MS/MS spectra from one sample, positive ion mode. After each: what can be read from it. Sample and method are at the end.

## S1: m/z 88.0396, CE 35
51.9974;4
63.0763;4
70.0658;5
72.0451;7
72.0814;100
By mass alone: 72.0451 C3H6NO+. tR 450 s.

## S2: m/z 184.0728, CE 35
64.8329;24
85.2821;22
86.0971;51 "C5H12N+ (H3PO4 lost)"
125.0003;34 "C2H6O4P+ (C3H9N lost)"
184.0737;100 "C5H15NO4P+ precursor"
Composition C5H15NO4P+; not identified further. Confidence 0.95. tR 864 s.

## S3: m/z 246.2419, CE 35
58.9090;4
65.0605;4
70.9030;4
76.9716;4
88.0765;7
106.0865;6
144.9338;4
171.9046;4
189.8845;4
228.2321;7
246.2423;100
Composition C14H32NO2+; not identified further. tR 1407 s.

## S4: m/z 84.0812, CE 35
56.0502;8 "C3H6N+ (C2H4 lost)"
67.0547;2 "C5H7+ (NH3 lost)"
84.0812;100 "C5H10N+ precursor"
Likely formula C5H9N ([M+H]+, ion C5H10N+). Confidence 0.74. tR 328 s.
Chance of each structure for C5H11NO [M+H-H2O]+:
- Prolinol, OCC1CCCN1: 0.18
- not listed: 0.82

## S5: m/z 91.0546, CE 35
64.7227;4
65.0393;10 "C5H5+ (C2H2 lost)"
73.0847;5
91.0546;100 "C7H7+ precursor"
Tentative composition C7H7+. Confidence 0.84. tR 1592 s.

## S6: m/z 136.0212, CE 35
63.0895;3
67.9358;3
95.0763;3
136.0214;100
Tentative composition C7H6NS+. tR 19 s.

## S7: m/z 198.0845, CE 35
95.0611;14 "C5H7N2+"
138.0524;52 "C5H9NNaO2+ (CH4N2O lost)"
153.0632;100 "C5H10N2NaO2+ (CH3NO lost)"
155.0796;12 "C5H12N2NaO2+ (HNCO lost)"
155.8559;10
181.0589;43 "C6H10N2NaO3+ (NH3 lost)"
198.0845;71 "C6H13N3NaO3+ precursor"
[M+Na]+ of C6H13N3O3, probably Citrulline, NC(=O)NCCCC(N)C(=O)O. Confidence 0.87. tR 473 s.
Chance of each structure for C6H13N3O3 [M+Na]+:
- Citrulline, NC(=O)NCCCC(N)C(=O)O: 0.87
- not listed: 0.13

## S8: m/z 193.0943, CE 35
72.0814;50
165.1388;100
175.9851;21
Composition C8H14N2NaO2+; not identified further. Another ion of the same compound would help confirm this. tR 1220 s.

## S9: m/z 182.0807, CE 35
57.9656;6
86.9173;7
87.9748;8
119.0495;23 "C8H7O+ (CH5NO2 lost)"
120.1437;8
123.0443;41 "C7H7O2+ (C2H5NO lost)"
136.0755;100 "C8H10NO+ tyrosine immonium"
147.0438;13 "C9H7O2+ (H2O + NH3 lost)"
165.0548;19 "C9H9O3+ (NH3 lost)"
[M+H]+ of C9H11NO3, probably Tyrosine, NC(Cc1ccc(O)cc1)C(=O)O. Class: Carboxylic acids and derivatives. Confidence 0.89. tR 348 s.
Chance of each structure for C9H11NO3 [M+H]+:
- Tyrosine, NC(Cc1ccc(O)cc1)C(=O)O: 0.89
- not listed: 0.11

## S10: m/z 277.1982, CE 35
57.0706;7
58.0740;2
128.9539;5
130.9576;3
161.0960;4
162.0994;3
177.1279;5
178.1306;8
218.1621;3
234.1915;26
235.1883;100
Tentative composition C17H26NO2+. The selected precursor is its M+1 isotope peak. tR 1383 s.

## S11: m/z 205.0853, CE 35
55.0129;2
57.0708;2
84.0259;3
107.0872;3
113.9225;2
117.1513;3
121.0285;5 "C7H5O2+ (C5H8O lost)"
142.9382;3
149.0231;100 "C8H5O3+ (C4H8 lost)"
190.0495;6
Likely Monobutyl phthalate, CCCCOC(=O)c1ccccc1C(=O)O or a close isomer (C12H14O4, [M+H-H2O]+). Class: Benzene and substituted derivatives. Confidence 0.85. tR 1680 s.
Chance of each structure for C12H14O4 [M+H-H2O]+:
- Monobutyl phthalate, CCCCOC(=O)c1ccccc1C(=O)O: 0.40
- not listed: 0.60

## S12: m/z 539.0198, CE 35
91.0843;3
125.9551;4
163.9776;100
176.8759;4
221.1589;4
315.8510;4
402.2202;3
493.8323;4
Likely inorganic or metal-containing ion. Confidence 0.65. tR 387 s.

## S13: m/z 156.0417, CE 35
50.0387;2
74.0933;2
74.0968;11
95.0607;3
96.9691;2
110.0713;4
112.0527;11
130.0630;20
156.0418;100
Tentative composition C3H11NO4P+. tR 305 s.

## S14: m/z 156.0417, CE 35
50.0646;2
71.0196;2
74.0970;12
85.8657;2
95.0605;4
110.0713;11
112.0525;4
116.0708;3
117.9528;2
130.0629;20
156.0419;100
Tentative composition C5H11KNO2+. Another ion of the same compound would help confirm this. tR 351 s.

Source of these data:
Source: Mus musculus
MS platform: Thermo Q Exactive Orbitrap
Sample: material: placenta; method: HILIC, polarity switching, 13C-glucose tracing; genotype: Akita (diabetic dam); chromatography: HILIC; SeQuant ZIC-HILIC (150 x 2.1mm,5um)
Title: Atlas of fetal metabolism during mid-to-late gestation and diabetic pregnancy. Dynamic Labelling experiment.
